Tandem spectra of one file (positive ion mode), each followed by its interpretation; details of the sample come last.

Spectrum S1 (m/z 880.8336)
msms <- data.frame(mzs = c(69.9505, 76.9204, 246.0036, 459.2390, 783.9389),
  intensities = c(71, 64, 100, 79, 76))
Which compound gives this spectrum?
Composition C55H110NO6+; not identified further. Some main peaks are unassigned, so the spectrum may be mixed.

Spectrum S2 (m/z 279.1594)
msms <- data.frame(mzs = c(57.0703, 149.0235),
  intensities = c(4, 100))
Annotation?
[M+H]+ of C16H22O4; a weak lead is Dibutyl phthalate, CCCCOC(=O)c1ccccc1C(=O)OCCCC or something close to it. Class: Benzene and substituted derivatives.
Chance of each structure for C16H22O4 [M+H]+: Dibutyl phthalate, CCCCOC(=O)c1ccccc1C(=O)OCCCC, p=67%; Diisobutyl phthalate, CC(C)COC(=O)c1ccccc1C(=O)OCC(C)C, p=9%; something else, p=24%
Annotated peaks: 149.0235 C8H5O3+; 57.0703 C4H9+

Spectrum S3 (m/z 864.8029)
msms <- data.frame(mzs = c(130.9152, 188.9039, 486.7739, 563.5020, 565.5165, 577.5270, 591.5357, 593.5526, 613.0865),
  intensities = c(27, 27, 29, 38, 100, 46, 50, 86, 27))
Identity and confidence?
Composition C54H106NO6+; not identified further.

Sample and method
Species: Homo sapiens
Mass spectrometer: Thermo Q Exactive Orbitrap
Method: positive polarity, reversed-phase C18
Extract: butanol-methanol (1:1)
Material: LNCaP AI cells
Sample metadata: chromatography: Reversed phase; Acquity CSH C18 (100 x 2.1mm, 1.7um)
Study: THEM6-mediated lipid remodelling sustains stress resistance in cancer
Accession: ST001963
